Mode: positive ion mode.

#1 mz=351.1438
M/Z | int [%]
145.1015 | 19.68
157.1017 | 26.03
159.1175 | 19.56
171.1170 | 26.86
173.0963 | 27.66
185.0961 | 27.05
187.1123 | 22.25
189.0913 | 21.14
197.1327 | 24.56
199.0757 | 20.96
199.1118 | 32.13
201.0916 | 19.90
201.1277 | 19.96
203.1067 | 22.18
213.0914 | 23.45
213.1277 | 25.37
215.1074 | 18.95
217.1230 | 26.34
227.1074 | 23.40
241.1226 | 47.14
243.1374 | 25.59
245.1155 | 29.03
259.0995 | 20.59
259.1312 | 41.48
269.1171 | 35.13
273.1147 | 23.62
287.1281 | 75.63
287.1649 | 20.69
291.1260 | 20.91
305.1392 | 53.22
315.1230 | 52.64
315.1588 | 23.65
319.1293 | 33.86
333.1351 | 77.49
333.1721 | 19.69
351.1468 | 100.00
By mass alone: 171.1170 C13H15+, 157.1017 C12H13+, 145.1015 C11H13+. No formula scored well. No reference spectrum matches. RT 4.7 min.

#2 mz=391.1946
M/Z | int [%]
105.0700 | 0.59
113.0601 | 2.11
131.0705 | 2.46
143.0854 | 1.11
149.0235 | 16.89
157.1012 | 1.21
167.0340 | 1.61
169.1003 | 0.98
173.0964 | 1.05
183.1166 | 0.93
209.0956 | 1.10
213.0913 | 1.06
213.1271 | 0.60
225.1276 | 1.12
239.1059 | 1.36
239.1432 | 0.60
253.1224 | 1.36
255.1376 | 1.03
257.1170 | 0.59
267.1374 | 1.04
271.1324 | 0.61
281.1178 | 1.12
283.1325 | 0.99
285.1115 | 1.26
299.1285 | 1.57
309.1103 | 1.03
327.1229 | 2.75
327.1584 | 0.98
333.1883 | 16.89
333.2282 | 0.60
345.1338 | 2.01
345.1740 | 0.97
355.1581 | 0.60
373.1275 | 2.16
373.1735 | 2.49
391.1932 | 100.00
By mass alone: 157.1012 C12H13+, 131.0705 C6H11O3+, 113.0601 C6H9O2+. No formula scored well. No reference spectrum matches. RT 4.7 min.

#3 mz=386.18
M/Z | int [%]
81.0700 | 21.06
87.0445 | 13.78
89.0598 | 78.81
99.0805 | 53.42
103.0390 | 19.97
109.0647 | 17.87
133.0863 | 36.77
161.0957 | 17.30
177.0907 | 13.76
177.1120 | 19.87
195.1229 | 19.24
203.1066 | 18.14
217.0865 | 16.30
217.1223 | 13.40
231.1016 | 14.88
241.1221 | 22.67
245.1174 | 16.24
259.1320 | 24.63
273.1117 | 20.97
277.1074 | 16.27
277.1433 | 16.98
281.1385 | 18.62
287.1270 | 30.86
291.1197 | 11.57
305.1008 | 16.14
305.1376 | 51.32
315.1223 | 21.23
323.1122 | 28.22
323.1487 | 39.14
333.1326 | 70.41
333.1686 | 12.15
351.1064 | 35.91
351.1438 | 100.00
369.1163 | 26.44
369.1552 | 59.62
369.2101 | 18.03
By mass alone: 133.0863 C6H13O3+, 99.0805 C6H11O+, 89.0598 C4H9O2+. Often a marker: 133.0863 (polyethylene glycol unit), 89.0598 (polyethylene glycol unit); isomers are possible. No formula scored well. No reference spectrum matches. RT 4.7 min.

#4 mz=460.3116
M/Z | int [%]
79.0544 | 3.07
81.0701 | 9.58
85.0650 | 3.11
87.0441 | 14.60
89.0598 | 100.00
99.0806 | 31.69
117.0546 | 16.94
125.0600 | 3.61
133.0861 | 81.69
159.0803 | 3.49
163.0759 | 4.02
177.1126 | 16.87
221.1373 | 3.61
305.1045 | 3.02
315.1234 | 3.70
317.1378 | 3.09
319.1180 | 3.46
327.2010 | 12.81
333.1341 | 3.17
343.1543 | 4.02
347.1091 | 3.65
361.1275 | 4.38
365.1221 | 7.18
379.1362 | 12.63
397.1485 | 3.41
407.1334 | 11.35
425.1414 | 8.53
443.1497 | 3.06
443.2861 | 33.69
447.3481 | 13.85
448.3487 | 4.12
By mass alone: 133.0861 C6H13O3+, 99.0806 C6H11O+, 89.0598 C4H9O2+. Often a marker: 133.0861 (polyethylene glycol unit), 89.0598 (polyethylene glycol unit); isomers are possible. No formula scored well. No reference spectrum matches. RT 4.8 min.

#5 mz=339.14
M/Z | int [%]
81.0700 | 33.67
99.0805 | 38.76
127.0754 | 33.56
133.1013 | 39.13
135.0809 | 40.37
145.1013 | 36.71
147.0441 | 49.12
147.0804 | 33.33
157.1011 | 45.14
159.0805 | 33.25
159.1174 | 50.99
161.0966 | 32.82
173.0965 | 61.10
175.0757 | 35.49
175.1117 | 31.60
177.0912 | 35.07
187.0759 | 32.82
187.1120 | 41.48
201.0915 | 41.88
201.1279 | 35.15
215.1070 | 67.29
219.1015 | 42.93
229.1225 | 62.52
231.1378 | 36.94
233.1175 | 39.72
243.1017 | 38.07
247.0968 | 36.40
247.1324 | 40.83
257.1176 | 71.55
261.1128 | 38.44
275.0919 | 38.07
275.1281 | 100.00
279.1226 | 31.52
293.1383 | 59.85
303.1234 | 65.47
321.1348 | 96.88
Likely calcium adduct ion: CaC17H28O2Cl+. Confidence 0.53. RT 4.8 min.

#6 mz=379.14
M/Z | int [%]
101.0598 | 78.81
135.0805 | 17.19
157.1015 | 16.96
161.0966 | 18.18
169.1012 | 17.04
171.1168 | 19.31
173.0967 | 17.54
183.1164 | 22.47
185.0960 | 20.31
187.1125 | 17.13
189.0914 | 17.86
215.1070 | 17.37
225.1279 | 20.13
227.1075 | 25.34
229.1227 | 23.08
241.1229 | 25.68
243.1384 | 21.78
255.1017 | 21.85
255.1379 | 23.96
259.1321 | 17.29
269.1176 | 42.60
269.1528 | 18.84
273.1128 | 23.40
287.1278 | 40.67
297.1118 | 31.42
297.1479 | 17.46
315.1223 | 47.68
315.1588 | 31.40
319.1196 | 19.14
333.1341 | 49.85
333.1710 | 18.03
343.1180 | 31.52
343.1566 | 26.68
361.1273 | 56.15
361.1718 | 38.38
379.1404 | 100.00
By mass alone: 171.1168 C13H15+, 135.0805 C9H11O+, 101.0598 C5H9O2+. No formula scored well. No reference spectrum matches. RT 4.8 min.

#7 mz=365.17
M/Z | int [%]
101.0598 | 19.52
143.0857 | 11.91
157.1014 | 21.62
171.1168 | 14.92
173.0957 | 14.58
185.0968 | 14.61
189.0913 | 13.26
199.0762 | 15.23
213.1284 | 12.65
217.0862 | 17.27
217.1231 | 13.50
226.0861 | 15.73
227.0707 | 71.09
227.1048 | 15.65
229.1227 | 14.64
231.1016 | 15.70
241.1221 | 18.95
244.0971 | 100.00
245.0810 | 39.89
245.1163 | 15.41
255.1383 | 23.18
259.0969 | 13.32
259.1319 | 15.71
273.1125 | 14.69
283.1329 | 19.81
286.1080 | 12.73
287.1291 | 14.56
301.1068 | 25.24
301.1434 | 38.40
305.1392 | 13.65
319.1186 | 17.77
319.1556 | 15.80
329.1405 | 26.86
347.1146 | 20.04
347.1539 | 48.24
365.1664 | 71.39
Likely calcium adduct ion: CaC12H32NO7Na+. Confidence 0.63. RT 4.8 min.

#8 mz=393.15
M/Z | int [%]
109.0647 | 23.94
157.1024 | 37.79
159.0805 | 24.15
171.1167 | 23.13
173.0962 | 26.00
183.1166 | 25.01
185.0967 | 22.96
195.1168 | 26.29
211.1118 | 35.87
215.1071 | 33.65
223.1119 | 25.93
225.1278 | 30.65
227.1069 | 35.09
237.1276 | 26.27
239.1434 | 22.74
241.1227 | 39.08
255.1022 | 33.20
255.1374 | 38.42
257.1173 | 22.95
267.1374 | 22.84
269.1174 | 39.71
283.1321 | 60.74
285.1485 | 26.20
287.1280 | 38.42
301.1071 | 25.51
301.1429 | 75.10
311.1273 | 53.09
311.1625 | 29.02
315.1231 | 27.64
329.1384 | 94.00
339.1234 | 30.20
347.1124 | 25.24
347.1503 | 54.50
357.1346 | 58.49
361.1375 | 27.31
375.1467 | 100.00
Likely calcium adduct ion: CaC15H31NO6S+. Confidence 0.68. RT 4.9 min.

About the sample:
Source given for the study: environmental samples
Acquired on: Q Exactive
Preparation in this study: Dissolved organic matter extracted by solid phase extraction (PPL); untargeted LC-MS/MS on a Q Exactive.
Extract: solid phase extraction PPL
Material: coral reef dissolved organic matter (PPL extract)
Setting: coral reef incubation experiment
Project: Coral reef DOM - REACTOME Hawaii 2017
Repository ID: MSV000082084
